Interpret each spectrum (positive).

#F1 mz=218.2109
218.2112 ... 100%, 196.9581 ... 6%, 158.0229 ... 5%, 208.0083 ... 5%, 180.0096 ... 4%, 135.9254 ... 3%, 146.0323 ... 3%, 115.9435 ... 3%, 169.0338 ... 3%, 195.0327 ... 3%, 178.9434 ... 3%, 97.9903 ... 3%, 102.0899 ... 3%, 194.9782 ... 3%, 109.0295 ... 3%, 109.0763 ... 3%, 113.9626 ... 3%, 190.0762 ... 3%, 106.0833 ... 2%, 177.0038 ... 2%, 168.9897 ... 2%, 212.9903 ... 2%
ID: Ion formula probably C12H28NO2+. A better scan would help confirm this. RT = 2.4 min

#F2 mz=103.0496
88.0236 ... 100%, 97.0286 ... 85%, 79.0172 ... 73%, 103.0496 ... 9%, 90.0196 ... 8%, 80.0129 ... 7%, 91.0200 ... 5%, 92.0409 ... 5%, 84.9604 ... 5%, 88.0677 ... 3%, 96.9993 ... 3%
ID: Ion formula probably C3H7N2O2+. A better scan would help confirm this. Some main peaks are unassigned, so the spectrum may be mixed. RT = 2.5 min

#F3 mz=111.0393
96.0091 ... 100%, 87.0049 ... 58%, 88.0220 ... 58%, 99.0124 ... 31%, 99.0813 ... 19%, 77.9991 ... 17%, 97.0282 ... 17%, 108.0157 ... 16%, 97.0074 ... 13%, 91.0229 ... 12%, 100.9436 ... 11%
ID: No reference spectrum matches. No confident formula. RT = 2.6 min

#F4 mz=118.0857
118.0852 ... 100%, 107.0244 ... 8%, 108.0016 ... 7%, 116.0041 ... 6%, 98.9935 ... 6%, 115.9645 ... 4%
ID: The ion is C5H12NO2+. A better scan would help confirm this. RT = 2.6 min

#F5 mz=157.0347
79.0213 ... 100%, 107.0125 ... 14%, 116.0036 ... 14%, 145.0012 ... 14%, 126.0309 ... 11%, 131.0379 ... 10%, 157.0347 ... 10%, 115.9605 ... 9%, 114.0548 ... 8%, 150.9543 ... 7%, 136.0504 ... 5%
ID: Ion formula probably C4H13O2S2+. A better scan would help confirm this. (p = 0.84). RT = 2.7 min.
Peak formulas, by exact mass: 79.0213 = C2H7OS+; 157.0347 = C4H13O2S2+ precursor

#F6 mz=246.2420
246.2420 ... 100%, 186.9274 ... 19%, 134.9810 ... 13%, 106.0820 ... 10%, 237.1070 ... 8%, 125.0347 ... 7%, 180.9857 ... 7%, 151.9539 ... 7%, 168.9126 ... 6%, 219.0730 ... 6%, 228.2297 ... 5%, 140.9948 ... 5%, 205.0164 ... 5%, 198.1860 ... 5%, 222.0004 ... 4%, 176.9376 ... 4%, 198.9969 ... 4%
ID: Ion formula probably C14H32NO2+. RT = 2.8 min

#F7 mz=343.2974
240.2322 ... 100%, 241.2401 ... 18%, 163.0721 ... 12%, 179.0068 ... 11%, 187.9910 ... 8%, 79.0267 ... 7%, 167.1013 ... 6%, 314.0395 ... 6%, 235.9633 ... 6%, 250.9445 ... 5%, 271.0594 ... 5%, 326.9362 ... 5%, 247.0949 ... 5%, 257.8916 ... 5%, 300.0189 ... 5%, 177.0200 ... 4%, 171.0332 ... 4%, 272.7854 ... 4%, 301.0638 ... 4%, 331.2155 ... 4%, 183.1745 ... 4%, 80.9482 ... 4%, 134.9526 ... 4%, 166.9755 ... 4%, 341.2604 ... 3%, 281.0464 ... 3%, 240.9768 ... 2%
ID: Ion formula probably C19H39N2O3+. (p = 0.65). RT = 3.1 min.
Peak formulas, by exact mass: 183.1745 = C12H23O+; 240.2322 = C15H30NO+

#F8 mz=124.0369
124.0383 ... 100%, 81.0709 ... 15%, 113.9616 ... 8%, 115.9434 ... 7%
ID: Reads as inorganic or metal-containing ion. A better scan would help confirm this. (p = 0.70). RT = 3.1 min

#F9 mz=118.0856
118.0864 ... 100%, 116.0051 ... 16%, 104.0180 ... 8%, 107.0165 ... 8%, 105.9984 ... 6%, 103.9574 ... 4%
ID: Ion formula probably C5H12NO2+. A better scan would help confirm this. RT = 3.2 min

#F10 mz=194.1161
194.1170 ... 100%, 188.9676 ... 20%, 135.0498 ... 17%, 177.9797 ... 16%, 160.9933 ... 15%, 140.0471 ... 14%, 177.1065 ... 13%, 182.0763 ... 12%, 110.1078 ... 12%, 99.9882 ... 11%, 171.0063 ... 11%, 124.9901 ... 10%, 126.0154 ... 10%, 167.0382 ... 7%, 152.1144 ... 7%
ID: Ion formula probably C11H16NO2+. A better scan would help confirm this. Some main peaks are unassigned, so the spectrum may be mixed. RT = 3.2 min

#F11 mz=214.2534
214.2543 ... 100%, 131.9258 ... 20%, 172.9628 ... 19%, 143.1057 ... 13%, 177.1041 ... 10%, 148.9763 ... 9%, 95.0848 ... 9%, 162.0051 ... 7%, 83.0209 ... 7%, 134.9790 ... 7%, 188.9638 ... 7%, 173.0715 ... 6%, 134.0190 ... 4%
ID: Ion formula probably C14H32N+. A better scan would help confirm this. RT = 3.4 min

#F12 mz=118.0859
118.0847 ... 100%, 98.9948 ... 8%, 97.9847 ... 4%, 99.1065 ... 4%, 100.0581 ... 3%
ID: Ion formula probably C5H12NO2+. RT = 3.6 min

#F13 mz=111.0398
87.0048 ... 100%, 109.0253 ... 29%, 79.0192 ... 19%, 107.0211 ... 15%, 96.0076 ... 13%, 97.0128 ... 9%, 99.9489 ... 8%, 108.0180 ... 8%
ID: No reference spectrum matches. No confident formula. RT = 3.6 min

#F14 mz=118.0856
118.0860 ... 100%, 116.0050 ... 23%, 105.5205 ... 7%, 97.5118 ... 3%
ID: Ion formula probably C5H12NO2+. A better scan would help confirm this. RT = 3.8 min

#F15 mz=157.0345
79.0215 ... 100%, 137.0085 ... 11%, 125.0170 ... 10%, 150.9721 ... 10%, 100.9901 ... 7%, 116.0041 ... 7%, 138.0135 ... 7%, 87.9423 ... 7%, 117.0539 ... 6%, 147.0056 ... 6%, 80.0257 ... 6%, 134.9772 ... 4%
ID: The ion is C4H13O2S2+. A better scan would help confirm this. (p = 0.93). RT = 3.8 min.
Peak formulas, by exact mass: 79.0215 = C2H7OS+

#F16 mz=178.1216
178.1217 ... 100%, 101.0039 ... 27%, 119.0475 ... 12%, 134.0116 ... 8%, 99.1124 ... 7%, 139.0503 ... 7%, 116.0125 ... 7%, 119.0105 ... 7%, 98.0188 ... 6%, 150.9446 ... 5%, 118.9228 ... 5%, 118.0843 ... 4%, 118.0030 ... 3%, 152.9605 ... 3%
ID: The ion is C11H16NO+. A better scan would help confirm this. RT = 3.9 min

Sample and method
Acquired on: maXis
Run details: run type: pooled QC
Data set: CalTech murine model autism study
Tags: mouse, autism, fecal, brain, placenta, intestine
